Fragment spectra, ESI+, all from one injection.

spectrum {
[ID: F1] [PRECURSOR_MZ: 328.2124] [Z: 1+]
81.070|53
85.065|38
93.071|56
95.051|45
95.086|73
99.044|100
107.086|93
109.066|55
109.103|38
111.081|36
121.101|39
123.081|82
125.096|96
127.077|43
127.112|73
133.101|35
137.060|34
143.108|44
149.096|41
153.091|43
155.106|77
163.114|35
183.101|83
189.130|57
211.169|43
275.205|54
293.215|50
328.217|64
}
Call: Small ions: 155.106 C9H15O2+, 149.096 C10H13O+, 133.101 C10H13+, 127.112 C8H15O+, 125.096 C8H13O+, 123.081 C8H11O+, 121.101 C9H13+, 111.081 C7H11O+, 107.086 C8H11+, 99.044 C5H7O2+, 95.086 C7H11+, 85.065 C5H9O+, 81.070 C6H9+. Ranked ion formulas (unconfirmed): C17H30NO5+ (64% of fragment height). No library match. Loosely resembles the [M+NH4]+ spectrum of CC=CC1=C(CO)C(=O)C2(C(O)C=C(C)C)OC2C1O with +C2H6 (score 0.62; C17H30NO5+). Eluted at 186 s.

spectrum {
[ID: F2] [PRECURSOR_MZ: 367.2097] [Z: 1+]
81.070|1 (C6H9+)
93.071|1
95.050|1 (C6H7O+)
95.086|1 (C7H11+)
99.044|2 (C5H7O2+)
107.086|1 (C8H11+)
109.065|2 (C7H9O+)
123.043|1 (C5H8NaO2+)
123.082|1
125.098|1
127.075|1 (C7H11O2+)
135.082|1
149.096|1 (C10H13O+)
153.091|1 (C9H13O2+)
161.098|1
165.091|1 (C10H13O2+)
167.109|1
181.049|2 (C9H9O4+)
183.102|1 (C10H15O3+)
249.151|1
251.125|2 (C12H20NaO4+)
291.157|1 (C15H24NaO4+ loss of C3H8O2)
309.167|4 (C15H26NaO5+ loss of C3H6O)
331.189|1
349.160|1
349.198|12 (C18H30NaO5+ loss of H2O)
350.201|3
367.209|100 (C18H32NaO6+ precursor)
}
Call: Tentative composition C18H32NaO6+. Confidence 0.77. Eluted at 175 s.

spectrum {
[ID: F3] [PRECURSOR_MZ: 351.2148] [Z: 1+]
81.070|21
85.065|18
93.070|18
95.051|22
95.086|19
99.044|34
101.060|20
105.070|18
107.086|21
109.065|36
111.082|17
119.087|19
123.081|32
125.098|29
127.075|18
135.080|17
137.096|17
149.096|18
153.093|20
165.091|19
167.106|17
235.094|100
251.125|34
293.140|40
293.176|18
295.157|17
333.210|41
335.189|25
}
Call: Small ions: 149.096 C10H13O+, 137.096 C9H13O+, 135.080 C9H11O+, 127.075 C7H11O2+, 123.081 C8H11O+, 109.065 C7H9O+, 107.086 C8H11+, 105.070 C8H9+, 101.060 C5H9O2+, 99.044 C5H7O2+, 95.086 C7H11+, 93.070 C7H9+, 85.065 C5H9O+, 81.070 C6H9+. No confident formula. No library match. Eluted at 187 s.

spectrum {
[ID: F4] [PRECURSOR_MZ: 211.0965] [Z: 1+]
95.050|4 (C6H7O+)
99.044|3
105.034|60 (C7H5O+ benzoyl)
106.037|5
107.086|4
149.060|100 (C9H9O2+ from *CCOC(=O)c1ccccc1)
150.063|13
153.091|5 (C9H13O2+ loss of C2H2O2)
}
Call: [M+H]+ of C11H14O4, probably 2-(2-Hydroxyethoxy)ethyl benzoate, O=C(OCCOCCO)c1ccccc1. Likely class: Benzene and substituted derivatives. Confidence 0.75. Eluted at 182 s.
Candidates for C11H14O4 [M+H]+, with the chance of each: 2-(2-Hydroxyethoxy)ethyl benzoate, O=C(OCCOCCO)c1ccccc1, p=75%; something else, p=25%

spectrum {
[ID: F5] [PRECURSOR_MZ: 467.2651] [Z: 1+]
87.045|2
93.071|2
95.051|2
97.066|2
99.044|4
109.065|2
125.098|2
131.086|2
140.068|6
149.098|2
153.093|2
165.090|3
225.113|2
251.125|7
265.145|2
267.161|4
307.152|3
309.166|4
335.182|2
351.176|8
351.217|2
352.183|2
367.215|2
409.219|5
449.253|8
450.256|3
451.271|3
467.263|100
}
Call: Small ions: 131.086 C10H11+, 109.065 C7H9O+, 99.044 C5H7O2+. No confident formula. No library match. Eluted at 185 s.

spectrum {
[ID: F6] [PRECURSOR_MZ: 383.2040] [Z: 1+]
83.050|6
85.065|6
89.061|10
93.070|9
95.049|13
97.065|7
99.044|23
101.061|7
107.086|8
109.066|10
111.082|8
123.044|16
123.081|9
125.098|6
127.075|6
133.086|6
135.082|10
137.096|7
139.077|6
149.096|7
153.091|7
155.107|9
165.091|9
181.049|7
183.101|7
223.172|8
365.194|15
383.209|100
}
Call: Losses from the precursor: H2O to 365.194. Small ions: 155.107 C9H15O2+, 149.096 C10H13O+, 137.096 C9H13O+, 133.086 C6H13O3+, 127.075 C7H11O2+, 123.081 C8H11O+, 107.086 C8H11+, 99.044 C5H7O2+, 97.065 C6H9O+, 95.049 C6H7O+, 93.070 C7H9+, 85.065 C5H9O+. Possible markers: 133.086 (polyethylene glycol unit). Ranked ion formulas (unconfirmed): C18H32NaO7+ (72% of fragment height). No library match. Eluted at 173 s.

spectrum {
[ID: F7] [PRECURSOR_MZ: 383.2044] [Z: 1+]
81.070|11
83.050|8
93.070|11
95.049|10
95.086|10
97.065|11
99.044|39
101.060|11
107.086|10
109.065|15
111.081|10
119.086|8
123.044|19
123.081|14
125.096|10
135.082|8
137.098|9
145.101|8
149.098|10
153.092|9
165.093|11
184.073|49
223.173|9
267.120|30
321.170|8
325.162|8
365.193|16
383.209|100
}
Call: Small ions: 153.092 C9H13O2+, 145.101 C11H13+, 125.096 C8H13O+, 123.081 C8H11O+, 123.044 C7H7O2+, 119.086 C9H11+, 111.081 C7H11O+, 109.065 C7H9O+, 107.086 C8H11+, 101.060 C5H9O2+, 99.044 C5H7O2+, 97.065 C6H9O+, 95.086 C7H11+, 95.049 C6H7O+, 93.070 C7H9+, 83.050 C5H7O+, 81.070 C6H9+. Ranked ion formulas (unconfirmed): C18H32NaO7+ (84% of fragment height). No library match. Eluted at 184 s.

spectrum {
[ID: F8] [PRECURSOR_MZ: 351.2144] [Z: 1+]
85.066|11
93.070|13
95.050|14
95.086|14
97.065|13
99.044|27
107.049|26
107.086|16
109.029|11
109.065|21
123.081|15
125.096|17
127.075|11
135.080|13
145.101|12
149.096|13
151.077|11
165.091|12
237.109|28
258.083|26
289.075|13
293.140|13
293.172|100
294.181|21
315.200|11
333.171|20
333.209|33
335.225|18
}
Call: Small ions: 149.096 C10H13O+, 145.101 C11H13+, 135.080 C9H11O+, 127.075 C7H11O2+, 125.096 C8H13O+, 123.081 C8H11O+, 109.065 C7H9O+, 109.029 C6H5O2+, 107.086 C8H11+, 107.049 C7H7O+, 99.044 C5H7O2+, 97.065 C6H9O+, 95.086 C7H11+, 95.050 C6H7O+, 93.070 C7H9+. No confident formula. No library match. Eluted at 176 s.

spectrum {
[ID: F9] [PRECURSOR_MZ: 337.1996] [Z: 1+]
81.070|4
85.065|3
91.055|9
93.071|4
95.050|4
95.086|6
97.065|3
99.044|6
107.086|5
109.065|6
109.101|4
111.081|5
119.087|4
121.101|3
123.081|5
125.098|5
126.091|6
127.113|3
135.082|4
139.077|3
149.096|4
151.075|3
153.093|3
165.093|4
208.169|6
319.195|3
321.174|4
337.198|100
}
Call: Small ions: 149.096 C10H13O+, 126.091 C7H12NO+, 123.081 C8H11O+, 121.101 C9H13+, 111.081 C7H11O+, 109.101 C8H13+, 109.065 C7H9O+, 107.086 C8H11+, 99.044 C5H7O2+, 97.065 C6H9O+, 95.086 C7H11+, 95.050 C6H7O+, 91.055 C7H7+, 85.065 C5H9O+, 81.070 C6H9+. Possible markers: 91.055 (benzyl or tropylium). No confident formula. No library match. Eluted at 187 s.

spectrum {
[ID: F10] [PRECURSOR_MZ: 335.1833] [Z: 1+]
81.070|2 (C6H9+)
85.065|2 (C5H9O+)
91.055|14 (C7H7+)
93.070|2 (C7H9+)
95.049|4 (C6H7O+)
95.086|3 (C7H11+)
97.065|2 (C6H9O+)
99.044|5 (C5H7O2+)
107.086|2 (C8H11+)
109.029|3 (C6H5O2+)
109.065|3 (C7H9O+)
109.101|3 (C8H13+)
111.082|2
121.101|2 (C9H13+)
123.081|3 (C8H11O+)
125.098|2
135.080|2 (C9H11O+)
149.096|2 (C10H13O+)
153.091|2 (C9H13O2+)
181.052|3
221.079|3 (C10H14NaO4+)
226.220|3
242.211|3
251.130|4
277.146|2
285.009|2
317.178|2
335.182|100 (C17H28NaO5+ precursor)
}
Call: Tentative composition C17H28NaO5+. This scan alone may not settle the call. Confidence 0.71. Eluted at 181 s.

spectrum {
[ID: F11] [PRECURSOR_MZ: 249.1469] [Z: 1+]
85.065|8 (C5H9O+)
93.070|9 (C7H9+)
95.086|7 (C7H11+)
99.044|11 (C5H7O2+)
105.070|9 (C8H9+)
107.086|8 (C8H11+)
109.065|8 (C7H9O+)
119.086|8 (C9H11+)
121.101|7 (C9H13+)
123.081|8 (C8H11O+)
131.087|12
133.101|8 (C10H13+)
135.081|7 (C9H11O+)
145.101|15 (C11H13+)
147.081|6 (C10H11O+)
147.119|6
149.096|7 (C10H13O+)
159.080|9 (C11H11O+ loss of C4H10O2)
161.096|7 (C11H13O+ loss of C4H8O2)
171.117|10 (C13H15+ loss of C2H6O3)
173.096|10 (C12H13O+ loss of C3H8O2)
175.112|7 (C12H15O+ loss of C3H6O2)
187.076|7 (C12H11O2+ loss of C3H10O)
189.127|7 (C13H17O+ loss of C2H4O2)
191.106|17 (C12H15O2+ loss of C3H6O)
231.138|12 (C15H19O2+ loss of H2O)
233.154|7
249.150|100 (C15H21O3+ precursor)
}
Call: Tentative composition C15H21O3+. This scan alone may not settle the call. Confidence 0.74. Eluted at 183 s.

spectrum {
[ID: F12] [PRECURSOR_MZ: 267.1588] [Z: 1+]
97.065|12 (C6H9O+)
99.044|27 (C5H7O2+)
101.060|12 (C5H9O2+)
107.086|11 (C8H11+)
109.065|12 (C7H9O+)
111.081|11 (C7H11O+)
121.101|13 (C9H13+)
123.081|20 (C8H11O+)
125.060|19 (C7H9O2+)
125.096|16 (C8H13O+)
127.075|10 (C7H11O2+)
141.091|14 (C8H13O2+)
145.101|10 (C11H13+)
149.096|17 (C10H13O+)
163.112|12 (C11H15O+)
167.107|19 (C10H15O2+)
189.127|21 (C13H17O+ loss of C2H6O3)
191.107|27 (C12H15O2+ loss of C3H8O2)
207.138|17 (C13H19O2+ loss of C2H4O2)
209.117|100 (C12H17O3+ loss of C3H6O)
210.120|16
227.059|15
231.138|23 (C15H19O2+ loss of 2 H2O)
245.069|35
249.148|56 (C15H21O3+ loss of H2O)
250.152|10
263.080|18
267.158|47 (C15H23O4+ precursor)
}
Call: Likely formula C15H22O4 ([M+H]+, ion C15H23O4+). Confidence 0.81. Eluted at 170 s.

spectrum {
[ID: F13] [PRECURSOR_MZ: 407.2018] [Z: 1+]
89.060|6 (C4H9O2+)
93.070|2 (C7H9+)
95.050|3 (C6H7O+)
95.087|3
97.065|3 (C6H9O+)
99.044|4 (C5H7O2+)
107.086|4 (C8H11+)
109.065|5 (C7H9O+)
111.081|3 (C7H11O+)
121.101|3 (C9H13+)
123.082|4
125.096|4 (C8H13O+)
127.075|3 (C7H11O2+)
133.086|3 (C6H13O3+)
135.082|3
137.060|2 (C8H9O2+)
149.098|2
153.091|3 (C9H13O2+)
163.114|3
165.091|3 (C10H13O2+)
167.072|3
181.049|4 (C9H9O4+)
217.147|2
251.125|8 (C12H20NaO4+)
309.172|3
389.192|6 (C20H30NaO6+ loss of H2O)
391.210|4
407.202|100 (C20H32NaO7+ precursor)
}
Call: Tentative composition C20H32NaO7+. This scan alone may not settle the call. Confidence 0.71. Eluted at 184 s.

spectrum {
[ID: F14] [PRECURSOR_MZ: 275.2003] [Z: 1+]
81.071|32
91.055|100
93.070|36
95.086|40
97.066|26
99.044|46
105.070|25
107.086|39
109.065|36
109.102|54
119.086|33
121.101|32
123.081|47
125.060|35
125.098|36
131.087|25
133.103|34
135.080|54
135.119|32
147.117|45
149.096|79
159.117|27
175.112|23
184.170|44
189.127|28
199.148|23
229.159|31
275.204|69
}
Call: Losses from the precursor: C2H6O to 229.159. Ranked ion formulas (unconfirmed): C18H27O2+ (77% of fragment height). If C18H27O2+: peaks explained: 229.159 C16H21O+, 199.148 C15H19+, 189.127 C13H17O+, 175.112 C12H15O+, 159.117 C12H15+, 149.096 C10H13O+, 147.117 C11H15+, 135.080 C9H11O+, 125.060 C7H9O2+, 123.081 C8H11O+, 121.101 C9H13+, 119.086 C9H11+, 109.102 C8H13+, 109.065 C7H9O+, 107.086 C8H11+, 105.070 C8H9+, 99.044 C5H7O2+, 95.086 C7H11+, 93.070 C7H9+, 91.055 C7H7+. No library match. Eluted at 183 s.

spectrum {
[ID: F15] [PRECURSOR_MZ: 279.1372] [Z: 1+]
79.055|3 (C6H7+)
81.070|4 (C6H9+)
107.049|10 (C7H7O+)
109.029|3 (C6H5O2+)
109.065|4 (C7H9O+)
115.054|3 (C9H7+)
116.063|4
117.070|8 (C9H9+)
123.044|5 (C7H7O2+)
131.049|7 (C9H7O+)
132.057|3
133.065|4 (C9H9O+)
135.080|8 (C9H11O+)
145.065|4 (C10H9O+)
149.023|4
199.075|9 (C13H11O2+ loss of C6H8)
211.075|61 (C14H11O2+ loss of C5H8)
212.078|10
223.075|7 (C15H11O2+ loss of C4H8)
225.091|55 (C15H13O2+ loss of C4H6)
226.094|12
232.169|13
233.172|6
237.091|55 (C16H13O2+ loss of C3H6)
238.095|13
251.106|4 (C17H15O2+ loss of C2H4)
262.141|14
279.137|100 (C19H19O2+ precursor)
}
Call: [M+H]+ of C19H18O2; a weak lead is Oc1ccc2cc1Oc1ccc(cc1)CCC=CC=CC2 or something close to it. Confidence 0.51. Eluted at 187 s.
Candidates for C19H18O2 [M+H]+, with the chance of each: Oc1ccc2cc1Oc1ccc(cc1)CCC=CC=CC2, p=41%; Oc1ccc2cc1-c1cc(ccc1O)CCC=CC=CC2, p=3%; something else, p=56%

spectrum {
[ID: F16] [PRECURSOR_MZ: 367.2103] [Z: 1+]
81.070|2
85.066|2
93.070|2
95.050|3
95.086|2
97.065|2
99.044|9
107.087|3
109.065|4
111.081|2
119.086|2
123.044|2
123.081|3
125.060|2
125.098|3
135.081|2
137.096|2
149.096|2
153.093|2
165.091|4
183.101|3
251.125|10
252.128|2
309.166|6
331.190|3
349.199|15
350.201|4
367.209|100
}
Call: Likely magnesium adduct ion: MgC16H36O5Cl+. Confidence 0.67. Eluted at 186 s.

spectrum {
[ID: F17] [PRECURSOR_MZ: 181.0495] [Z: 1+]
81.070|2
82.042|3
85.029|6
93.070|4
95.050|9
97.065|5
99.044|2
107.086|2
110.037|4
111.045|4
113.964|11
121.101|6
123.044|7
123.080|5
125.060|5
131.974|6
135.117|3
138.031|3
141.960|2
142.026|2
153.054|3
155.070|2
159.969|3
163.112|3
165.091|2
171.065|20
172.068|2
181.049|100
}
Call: The ion is C9H9O4+. Eluted at 174 s.

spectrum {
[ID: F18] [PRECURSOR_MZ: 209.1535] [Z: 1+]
81.070|9 (C6H9+)
83.050|10 (C5H7O+)
93.070|16 (C7H9+)
95.050|16 (C6H7O+)
99.044|26 (C5H7O2+)
99.081|12 (C6H11O+)
105.034|45 (C7H5O+)
105.070|11 (C8H9+)
107.086|13 (C8H11+)
109.065|23 (C7H9O+)
109.101|14 (C8H13+)
111.044|8 (C6H7O2+ loss of C7H14)
111.081|9 (C7H11O+ loss of C6H10O)
119.086|11 (C9H11+ loss of C4H10O2)
121.065|10 (C8H9O+ loss of C5H12O)
121.101|9 (C9H13+ loss of C4H8O2)
123.081|12 (C8H11O+ loss of C5H10O)
133.101|19 (C10H13+ loss of C3H8O2)
135.080|9 (C9H11O+ loss of C4H10O)
145.101|17 (C11H13+ loss of C2H8O2)
147.117|9 (C11H15+ loss of C2H6O2)
149.060|100
151.112|16 (C10H15O+ loss of C3H6O)
153.091|22 (C9H13O2+ loss of C4H8)
163.112|21 (C11H15O+ loss of C2H6O)
177.055|8
191.106|28
209.153|9 (C13H21O2+ precursor)
}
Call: Likely formula C13H20O2 ([M+H]+, ion C13H21O2+). Confidence 0.94. Eluted at 184 s.

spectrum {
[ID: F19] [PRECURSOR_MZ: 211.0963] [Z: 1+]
95.049|3
99.044|2
105.034|63 (C7H5O+ benzoyl)
106.037|6
149.060|100 (C9H9O2+ from *CCOC(=O)c1ccccc1)
150.063|13
}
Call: [M+H]+ of C11H14O4, probably 2-(2-Hydroxyethoxy)ethyl benzoate, O=C(OCCOCCO)c1ccccc1. Confidence 0.76. Eluted at 177 s.
Candidates for C11H14O4 [M+H]+, with the chance of each: 2-(2-Hydroxyethoxy)ethyl benzoate, O=C(OCCOCCO)c1ccccc1, p=76%; something else, p=24%

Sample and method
Listed for the study as a whole: Homo sapiens, environmental samples
MS platform: Orbitrap (Q-Exactive)
Preparation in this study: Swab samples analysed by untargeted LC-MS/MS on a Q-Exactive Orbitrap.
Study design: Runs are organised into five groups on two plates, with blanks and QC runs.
Material: swab
